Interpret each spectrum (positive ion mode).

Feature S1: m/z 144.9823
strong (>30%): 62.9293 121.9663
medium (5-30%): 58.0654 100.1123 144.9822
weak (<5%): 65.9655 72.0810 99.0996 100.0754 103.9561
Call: Reads as inorganic or metal-containing ion. It comes off at 7.1 min. Collision energy 57.

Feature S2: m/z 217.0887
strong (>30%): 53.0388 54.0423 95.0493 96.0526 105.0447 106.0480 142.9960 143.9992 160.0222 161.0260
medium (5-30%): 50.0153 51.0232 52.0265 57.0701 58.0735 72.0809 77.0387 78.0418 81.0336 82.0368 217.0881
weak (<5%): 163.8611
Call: Probably not a sample metabolite as such: magnesium adduct ion, MgC4H16N3O4Na+. It comes off at 7.1 min. Collision energy 57.

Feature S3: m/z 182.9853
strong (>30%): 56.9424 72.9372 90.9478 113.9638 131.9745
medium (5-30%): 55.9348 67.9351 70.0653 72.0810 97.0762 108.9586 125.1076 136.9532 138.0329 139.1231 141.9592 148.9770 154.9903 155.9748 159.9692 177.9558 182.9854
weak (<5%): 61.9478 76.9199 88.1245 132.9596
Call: Reads as inorganic or metal-containing ion. It comes off at 7.1 min. Collision energy 57.

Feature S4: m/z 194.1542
strong (>30%): 194.1541 [C12H20NO+ (precursor)]
weak (<5%): 53.0388 [C4H5+] 55.0181 [C3H3O+] 55.0546 [C4H7+] 56.0497 [C3H6N+] 58.0654 [C3H8N+] 67.0544 [C5H7+] 69.0700 [C5H9+] 70.0653 [C4H8N+] 79.0543 [C6H7+] 81.0699 [C6H9+] 84.0445 [C4H6NO+] 84.0808 [C5H10N+] 91.0544 [C7H7+] 93.0700 [C7H9+] 95.0494 [C6H7O+ (C6H13N lost)] 95.0855 [C7H11+ (C5H9NO lost)] 96.0808 [C6H10N+ (C6H10O lost)] 98.0601 [C5H8NO+ (C7H12 lost)] 98.0969 [C6H12N+ (C6H8O lost)] 105.0698 [C8H9+ (C4H11NO lost)] 107.0492 [C7H7O+ (C5H13N lost)] 107.0852 [C8H11+ (C4H9NO lost)] 110.0965 [C7H12N+ (C5H8O lost)] 135.0441 138.0914 [C8H12NO+ (C4H8 lost)] 188.9246
Call: C12H20NO+; most likely C12H19NO as [M+H]+. No structure assigned. It comes off at 7.1 min. Collision energy 57.
Structure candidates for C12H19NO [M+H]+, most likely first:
- 1-azatricyclo[7.3.1.05,13]tridecan-2-one, O=C1CCC2CCCC3CCCN1C32: 0.17
- other: 0.83

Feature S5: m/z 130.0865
strong (>30%): 84.0809 [C5H10N+ (CH2O2 lost)]
medium (5-30%): 56.0497 [C3H6N+ (C3H6O2 lost)] 73.0459 84.0444 [C4H6NO+ (C2H6O lost)] 130.0870 [C6H12NO2+ (precursor)]
Call: [M+H]+ of C6H11NO2; best candidate, uncertain: Pipecolic acid, O=C(O)C1CCCCN1. Class: Carboxylic acids and derivatives. It comes off at 7.1 min. Collision energy 57.
Structure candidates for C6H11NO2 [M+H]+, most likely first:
- Pipecolic acid, O=C(O)C1CCCCN1: 0.69
- other: 0.31

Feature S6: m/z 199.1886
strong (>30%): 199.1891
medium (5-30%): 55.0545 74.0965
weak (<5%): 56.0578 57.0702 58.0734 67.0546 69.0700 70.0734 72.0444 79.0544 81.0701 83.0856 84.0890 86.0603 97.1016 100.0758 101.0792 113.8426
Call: Small ions: 74.0965 C4H12N+. It comes off at 7.1 min. Collision energy 57.

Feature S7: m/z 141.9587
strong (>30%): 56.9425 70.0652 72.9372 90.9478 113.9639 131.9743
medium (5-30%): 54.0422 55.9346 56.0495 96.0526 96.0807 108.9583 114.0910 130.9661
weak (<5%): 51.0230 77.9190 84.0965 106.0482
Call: Reads as inorganic or metal-containing ion. It comes off at 7.1 min. Collision energy 57.

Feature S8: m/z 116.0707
strong (>30%): 70.0653 [C4H8N+ (CH2O2 lost)]
medium (5-30%): 72.0808 [C4H10N+ (CO2 lost)] 116.0707 [C5H10NO2+ (precursor)]
weak (<5%): 71.0687
Call: C5H10NO2+; most likely C5H9NO2 as [M+H]+. No structure assigned. It comes off at 7.1 min. Collision energy 57.
Structure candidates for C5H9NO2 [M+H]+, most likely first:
- Proline, O=C(O)C1CCCN1: 0.32
- other: 0.68

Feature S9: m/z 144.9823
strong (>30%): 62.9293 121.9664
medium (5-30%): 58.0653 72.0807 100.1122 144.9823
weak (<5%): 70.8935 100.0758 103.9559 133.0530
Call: Reads as inorganic or metal-containing ion. A better scan would help confirm this. It comes off at 7.2 min. Collision energy 57.

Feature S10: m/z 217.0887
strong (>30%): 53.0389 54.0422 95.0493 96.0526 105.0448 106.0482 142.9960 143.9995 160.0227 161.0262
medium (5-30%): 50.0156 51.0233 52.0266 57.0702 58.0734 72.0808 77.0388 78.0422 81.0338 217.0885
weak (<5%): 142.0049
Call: Probably not a sample metabolite as such: magnesium adduct ion, MgC4H16N3O4Na+. It comes off at 7.2 min. Collision energy 57.

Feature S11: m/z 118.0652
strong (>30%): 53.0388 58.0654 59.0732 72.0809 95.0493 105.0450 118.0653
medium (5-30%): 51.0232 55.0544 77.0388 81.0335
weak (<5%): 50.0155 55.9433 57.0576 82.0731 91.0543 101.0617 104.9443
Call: Ion formula C8H8N+; adduct and structure open. It comes off at 7.2 min. Collision energy 57.

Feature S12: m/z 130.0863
strong (>30%): 84.0809 [C5H10N+ (CH2O2 lost)]
medium (5-30%): 82.0130 84.0446 [C4H6NO+ (C2H6O lost)] 130.0865 [C6H12NO2+ (precursor)]
Call: C6H12NO2+; most likely C6H11NO2 as [M+H]+. No structure assigned. Class: Carboxylic acids and derivatives. It comes off at 7.2 min. Collision energy 57.

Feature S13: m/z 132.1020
strong (>30%): 86.0965 [C5H12N+ (CH2O2 lost)]
medium (5-30%): 69.0699 [C5H9+ (CH5NO2 lost)] 90.9032
weak (<5%): 69.0738 104.9049 132.1015 [C6H14NO2+ (precursor)]
Call: C6H14NO2+; most likely C6H13NO2 as [M+H]+. No structure assigned. It comes off at 7.2 min. Collision energy 57.
Structure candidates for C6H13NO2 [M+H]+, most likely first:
- Norleucine, CCCCC(N)C(=O)O: 0.27
- Leucine, CC(C)CC(N)C(=O)O: 0.09
- other: 0.64

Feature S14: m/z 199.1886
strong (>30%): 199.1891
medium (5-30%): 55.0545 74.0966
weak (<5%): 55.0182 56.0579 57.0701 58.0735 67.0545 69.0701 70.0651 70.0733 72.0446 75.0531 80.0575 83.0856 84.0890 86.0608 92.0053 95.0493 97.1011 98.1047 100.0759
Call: Small ions: 74.0966 C4H12N+. It comes off at 7.2 min. Collision energy 57.

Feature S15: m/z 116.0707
strong (>30%): 70.0653 [C4H8N+ (CH2O2 lost)]
medium (5-30%): 116.0708 [C5H10NO2+ (precursor)]
weak (<5%): 71.0687 72.0810 [C4H10N+ (CO2 lost)]
Call: C5H10NO2+; most likely C5H9NO2 as [M+H]+. No structure assigned. Class: Carboxylic acids and derivatives. It comes off at 7.2 min. Collision energy 57.
Structure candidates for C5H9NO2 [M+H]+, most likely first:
- Proline, O=C(O)C1CCCN1: 0.32
- other: 0.68

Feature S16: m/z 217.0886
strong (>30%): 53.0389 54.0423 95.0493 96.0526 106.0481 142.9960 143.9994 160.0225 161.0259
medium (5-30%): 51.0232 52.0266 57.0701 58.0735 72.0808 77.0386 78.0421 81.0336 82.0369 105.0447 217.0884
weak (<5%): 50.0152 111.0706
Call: Probably not a sample metabolite as such: magnesium adduct ion, MgC4H16N3O4Na+. It comes off at 7.2 min. Collision energy 57.

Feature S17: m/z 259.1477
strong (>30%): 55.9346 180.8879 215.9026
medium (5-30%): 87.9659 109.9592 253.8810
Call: Reads as inorganic or metal-containing ion. A better scan would help confirm this. It comes off at 7.3 min. Collision energy 57.

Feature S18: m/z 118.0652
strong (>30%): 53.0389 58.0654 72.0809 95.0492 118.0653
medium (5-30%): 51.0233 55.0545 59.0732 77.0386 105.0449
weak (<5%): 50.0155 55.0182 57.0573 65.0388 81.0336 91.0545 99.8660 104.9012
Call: Ion formula C8H8N+; adduct and structure open. It comes off at 7.3 min. Collision energy 57.

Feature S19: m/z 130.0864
strong (>30%): 84.0810 [C5H10N+ (CH2O2 lost)]
medium (5-30%): 56.0497 [C3H6N+ (C3H6O2 lost)] 73.9851 82.8922 84.0443 [C4H6NO+ (C2H6O lost)] 130.0865 [C6H12NO2+ (precursor)]
Call: [M+H]+ of C6H11NO2; best candidate, uncertain: Pipecolic acid, O=C(O)C1CCCCN1. Class: Carboxylic acids and derivatives. It comes off at 7.3 min. Collision energy 57.
Structure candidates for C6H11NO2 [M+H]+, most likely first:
- Pipecolic acid, O=C(O)C1CCCCN1: 0.69
- other: 0.31

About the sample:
Source given for the study: Eggerthella lenta
Instrument: Thermo Q Exactive HF hybrid Orbitrap
This injection: sample: HR_c_TP3i_3; strain: c; time point: TP3; time: 44; chromatography: HILIC; ACQUITY UPLC BEH Amide (150 x 2.1mm,1.7um)
Title: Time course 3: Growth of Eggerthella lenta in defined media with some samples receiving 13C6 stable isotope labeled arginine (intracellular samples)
